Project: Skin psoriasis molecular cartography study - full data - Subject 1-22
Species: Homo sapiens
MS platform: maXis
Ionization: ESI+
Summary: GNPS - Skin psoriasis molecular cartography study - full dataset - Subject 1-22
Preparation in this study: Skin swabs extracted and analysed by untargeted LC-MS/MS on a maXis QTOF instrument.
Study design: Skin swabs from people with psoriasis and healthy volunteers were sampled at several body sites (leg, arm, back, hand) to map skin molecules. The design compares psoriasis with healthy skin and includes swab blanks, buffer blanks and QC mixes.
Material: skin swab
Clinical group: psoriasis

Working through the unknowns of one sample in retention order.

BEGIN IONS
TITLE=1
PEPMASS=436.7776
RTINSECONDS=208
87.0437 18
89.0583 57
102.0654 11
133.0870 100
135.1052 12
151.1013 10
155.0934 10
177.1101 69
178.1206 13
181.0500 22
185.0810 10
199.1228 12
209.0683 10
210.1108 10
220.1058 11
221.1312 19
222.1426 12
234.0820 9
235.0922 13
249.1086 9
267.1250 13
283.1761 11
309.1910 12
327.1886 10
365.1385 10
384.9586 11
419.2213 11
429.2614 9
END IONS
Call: Low-mass fragments fit 102.0654 C3H8N3O+, 87.0437 C4H7O2+.

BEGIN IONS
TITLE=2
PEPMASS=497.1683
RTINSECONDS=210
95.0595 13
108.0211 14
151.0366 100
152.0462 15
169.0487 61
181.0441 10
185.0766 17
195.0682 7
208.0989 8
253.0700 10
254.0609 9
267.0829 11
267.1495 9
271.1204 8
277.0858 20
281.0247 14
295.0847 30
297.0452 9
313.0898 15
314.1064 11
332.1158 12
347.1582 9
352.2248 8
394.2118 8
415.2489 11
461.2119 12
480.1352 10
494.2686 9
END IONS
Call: Ion formula probably C23H29O12+. This scan alone may not settle the call. Some main peaks are unassigned, so the spectrum may be mixed.

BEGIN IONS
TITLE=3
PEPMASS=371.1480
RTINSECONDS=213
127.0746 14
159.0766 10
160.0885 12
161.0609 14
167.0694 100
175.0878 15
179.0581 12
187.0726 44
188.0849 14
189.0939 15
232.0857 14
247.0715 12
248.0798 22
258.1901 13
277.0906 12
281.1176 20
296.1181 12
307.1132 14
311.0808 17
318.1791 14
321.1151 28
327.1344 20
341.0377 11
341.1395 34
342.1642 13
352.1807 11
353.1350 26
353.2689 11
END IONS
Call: Ion formula probably C21H23O6+.

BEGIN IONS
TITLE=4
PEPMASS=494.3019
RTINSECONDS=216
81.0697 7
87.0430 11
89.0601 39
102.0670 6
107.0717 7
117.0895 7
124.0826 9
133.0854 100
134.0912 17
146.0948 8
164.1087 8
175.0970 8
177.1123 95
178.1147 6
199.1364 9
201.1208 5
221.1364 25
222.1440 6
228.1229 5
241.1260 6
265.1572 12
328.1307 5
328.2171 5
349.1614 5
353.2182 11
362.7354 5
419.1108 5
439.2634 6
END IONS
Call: Low-mass fragments fit 89.0601 C4H9O2+, 87.0430 C4H7O2+, 81.0697 C6H9+.

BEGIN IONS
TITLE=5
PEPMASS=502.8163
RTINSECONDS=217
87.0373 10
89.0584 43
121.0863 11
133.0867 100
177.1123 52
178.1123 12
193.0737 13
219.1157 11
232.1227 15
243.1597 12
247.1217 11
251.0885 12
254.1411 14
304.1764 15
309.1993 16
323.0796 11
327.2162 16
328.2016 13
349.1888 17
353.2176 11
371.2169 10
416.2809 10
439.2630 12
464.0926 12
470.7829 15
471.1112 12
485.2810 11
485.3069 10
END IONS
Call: Low-mass fragments fit 121.0863 C5H13O3+, 89.0584 C4H9O2+.

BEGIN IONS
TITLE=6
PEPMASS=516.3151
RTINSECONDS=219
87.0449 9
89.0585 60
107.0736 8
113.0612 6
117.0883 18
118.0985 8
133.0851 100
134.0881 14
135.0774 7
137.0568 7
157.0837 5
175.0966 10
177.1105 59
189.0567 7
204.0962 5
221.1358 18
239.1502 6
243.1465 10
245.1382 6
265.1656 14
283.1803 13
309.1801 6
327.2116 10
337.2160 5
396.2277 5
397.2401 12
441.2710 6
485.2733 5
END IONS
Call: Ion formula probably C26H46NO9+. (p = 0.57).
Assigned peaks: m/z 485.2733 C25H41O9+ (loss of CH5N); m/z 337.2160 C23H29O2+; m/z 265.1656 C12H25O6+; m/z 245.1382 C12H21O5+; m/z 239.1502 C10H23O6+; m/z 175.0966 C8H15O4+; m/z 133.0851 C6H13O3+; m/z 89.0585 C4H9O2+; m/z 87.0449 C4H7O2+

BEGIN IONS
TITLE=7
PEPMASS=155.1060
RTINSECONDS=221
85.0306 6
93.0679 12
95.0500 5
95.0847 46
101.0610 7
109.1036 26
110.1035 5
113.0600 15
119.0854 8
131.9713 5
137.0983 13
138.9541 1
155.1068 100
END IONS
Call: Ion C9H15O2+, likely [M+H]+ of C9H14O2; structure open. Class: Lactones. This scan alone may not settle the call. (p = 0.89).
Assigned peaks: m/z 155.1068 C9H15O2+ (precursor); m/z 119.0854 C9H11+ (loss of 2 H2O); m/z 113.0600 C6H9O2+ (loss of C3H6); m/z 95.0847 C7H11+ (loss of C2H4O2); m/z 95.0500 C6H7O+ (loss of C3H8O)
Possible structures for C9H14O2 [M+H]+ (probability): 5-pent-1-enyloxolan-2-one, CCCC=CC1CCC(=O)O1 (0.14); 5-(3-methylbut-1-enyl)oxolan-2-one, CC(C)C=CC1CCC(=O)O1 (0.03); other (0.83)

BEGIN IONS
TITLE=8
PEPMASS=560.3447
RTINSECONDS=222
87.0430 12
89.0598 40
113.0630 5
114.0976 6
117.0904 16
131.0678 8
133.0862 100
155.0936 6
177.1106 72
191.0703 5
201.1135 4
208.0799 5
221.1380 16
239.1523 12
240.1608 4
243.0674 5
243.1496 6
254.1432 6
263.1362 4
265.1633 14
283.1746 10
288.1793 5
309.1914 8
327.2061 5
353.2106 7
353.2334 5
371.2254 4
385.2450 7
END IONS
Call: Low-mass fragments fit 89.0598 C4H9O2+, 87.0430 C4H7O2+.

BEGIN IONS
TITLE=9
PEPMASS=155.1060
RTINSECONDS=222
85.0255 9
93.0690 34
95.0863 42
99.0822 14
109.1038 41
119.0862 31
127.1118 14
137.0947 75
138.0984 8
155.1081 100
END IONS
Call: Neutral losses: H2O to 137.0947, CO to 127.1118. Low-mass fragments fit 95.0863 C7H11+.

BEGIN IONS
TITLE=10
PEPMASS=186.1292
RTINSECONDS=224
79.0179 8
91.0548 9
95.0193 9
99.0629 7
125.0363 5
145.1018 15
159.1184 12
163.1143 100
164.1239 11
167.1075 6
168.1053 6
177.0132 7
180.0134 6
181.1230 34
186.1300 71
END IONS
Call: Neutral losses: HCN to 159.1184. Low-mass fragments fit 145.1018 C11H13+, 91.0548 C7H7+.

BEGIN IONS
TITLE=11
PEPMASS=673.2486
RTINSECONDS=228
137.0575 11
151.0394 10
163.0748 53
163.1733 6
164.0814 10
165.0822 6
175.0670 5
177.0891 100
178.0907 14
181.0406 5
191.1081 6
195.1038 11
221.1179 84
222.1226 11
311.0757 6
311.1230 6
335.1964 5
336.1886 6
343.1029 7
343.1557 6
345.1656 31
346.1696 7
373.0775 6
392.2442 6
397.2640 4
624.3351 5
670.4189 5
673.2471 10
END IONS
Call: Ion C34H41O14+, likely [M+H]+ of C34H40O14; structure open. This scan alone may not settle the call. (p = 0.78).
Assigned peaks: m/z 673.2471 C34H41O14+ (precursor); m/z 373.0775 C15H17O11+; m/z 345.1656 C27H21+; m/z 343.1557 C20H23O5+; m/z 343.1029 C15H19O9+; m/z 311.0757 C14H15O8+; m/z 221.1179 C13H17O3+; m/z 163.0748 C10H11O2+; m/z 151.0394 C8H7O3+

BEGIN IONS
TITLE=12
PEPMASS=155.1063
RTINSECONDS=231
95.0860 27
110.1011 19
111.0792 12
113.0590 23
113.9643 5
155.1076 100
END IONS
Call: Ion C9H15O2+, likely [M+H]+ of C9H14O2; structure open. (p = 0.72).
Assigned peaks: m/z 155.1076 C9H15O2+ (precursor); m/z 113.0590 C6H9O2+ (loss of C3H6); m/z 111.0792 C7H11O+ (loss of C2H4O); m/z 95.0860 C7H11+ (loss of C2H4O2)
Possible structures for C9H14O2 [M+H]+ (probability): C=C1CCC2OCCOC2C1 (0.08); 3-methylhexa-4,5-dien-3-yl acetate, C=C=CC(C)(CC)OC(C)=O (0.04); [(3S,4R)-4-methylhexa-1,5-dien-3-yl] acetate, C=CC(C)C(C=C)OC(C)=O (0.04); other (0.84)

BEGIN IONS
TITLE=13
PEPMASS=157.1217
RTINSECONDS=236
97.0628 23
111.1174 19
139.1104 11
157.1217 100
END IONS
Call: Ion C9H17O2+, likely [M+H]+ of C9H16O2; structure open. (p = 0.77).
Assigned peaks: m/z 157.1217 C9H17O2+ (precursor); m/z 139.1104 C9H15O+ (loss of H2O); m/z 111.1174 C8H15+ (loss of CH2O2)

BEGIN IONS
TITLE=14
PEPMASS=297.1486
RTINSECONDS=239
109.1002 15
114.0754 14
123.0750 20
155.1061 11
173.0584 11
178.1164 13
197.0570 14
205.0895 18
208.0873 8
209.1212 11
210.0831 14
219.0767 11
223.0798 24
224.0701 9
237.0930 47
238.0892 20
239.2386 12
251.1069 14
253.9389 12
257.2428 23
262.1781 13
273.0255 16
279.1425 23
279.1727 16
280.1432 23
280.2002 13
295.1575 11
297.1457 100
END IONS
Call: Ion formula probably C19H21O3+. Some main peaks are unassigned, so the spectrum may be mixed.

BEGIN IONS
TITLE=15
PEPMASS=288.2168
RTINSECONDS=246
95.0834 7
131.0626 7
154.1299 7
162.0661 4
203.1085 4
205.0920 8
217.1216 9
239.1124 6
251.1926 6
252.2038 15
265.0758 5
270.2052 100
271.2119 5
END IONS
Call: Ion formula probably C15H30NO4+. (p = 0.89).
Assigned peaks: m/z 270.2052 C15H28NO3+ (loss of H2O)

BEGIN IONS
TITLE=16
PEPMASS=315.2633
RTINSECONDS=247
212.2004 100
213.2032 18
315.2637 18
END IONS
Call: Tentatively 2-[3-(decanoylamino)propyl-dimethylazaniumyl]acetate, CCCCCCCCCC(=O)NCCC[N+](C)(C)CC(=O)[O-] (C17H34N2O3, [M+H]+). (p = 0.54).
Assigned peaks: m/z 315.2637 C17H35N2O3+ (precursor); m/z 212.2004 C13H26NO+
Possible structures for C17H34N2O3 [M+H]+ (probability): 2-[3-(decanoylamino)propyl-dimethylazaniumyl]acetate, CCCCCCCCCC(=O)NCCC[N+](C)(C)CC(=O)[O-] (0.54); other (0.46)

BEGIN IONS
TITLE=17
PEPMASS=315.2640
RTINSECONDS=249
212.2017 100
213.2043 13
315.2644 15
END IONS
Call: Tentatively 2-[3-(decanoylamino)propyl-dimethylazaniumyl]acetate, CCCCCCCCCC(=O)NCCC[N+](C)(C)CC(=O)[O-] (C17H34N2O3, [M+H]+). (p = 0.54).
Assigned peaks: m/z 315.2644 C17H35N2O3+ (precursor); m/z 212.2017 C13H26NO+
Possible structures for C17H34N2O3 [M+H]+ (probability): 2-[3-(decanoylamino)propyl-dimethylazaniumyl]acetate, CCCCCCCCCC(=O)NCCC[N+](C)(C)CC(=O)[O-] (0.54); other (0.46)

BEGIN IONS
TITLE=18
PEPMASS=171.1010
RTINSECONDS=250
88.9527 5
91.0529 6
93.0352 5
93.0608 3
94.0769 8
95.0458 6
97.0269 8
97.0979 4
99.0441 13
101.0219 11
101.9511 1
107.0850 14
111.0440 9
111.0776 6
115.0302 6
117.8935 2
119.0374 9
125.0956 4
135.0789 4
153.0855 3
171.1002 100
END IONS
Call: Ion formula C9H15O3+; adduct and structure open.

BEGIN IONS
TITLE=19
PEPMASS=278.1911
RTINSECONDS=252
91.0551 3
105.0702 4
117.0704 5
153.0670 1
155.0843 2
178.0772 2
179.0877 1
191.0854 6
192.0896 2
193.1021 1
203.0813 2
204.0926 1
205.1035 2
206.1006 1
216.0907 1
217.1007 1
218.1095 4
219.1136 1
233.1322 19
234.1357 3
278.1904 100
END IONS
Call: Ion formula C20H24N+; adduct and structure open. This scan alone may not settle the call. (p = 0.91).
Assigned peaks: m/z 278.1904 C20H24N+ (precursor); m/z 233.1322 C18H17+ (loss of C2H7N); m/z 218.1095 C17H14+•; m/z 193.1021 C15H13+ (loss of C5H11N); m/z 191.0854 C15H11+ (loss of C5H13N); m/z 155.0843 C12H11+; m/z 117.0704 C9H9+; m/z 105.0702 C8H9+; m/z 91.0551 C7H7+
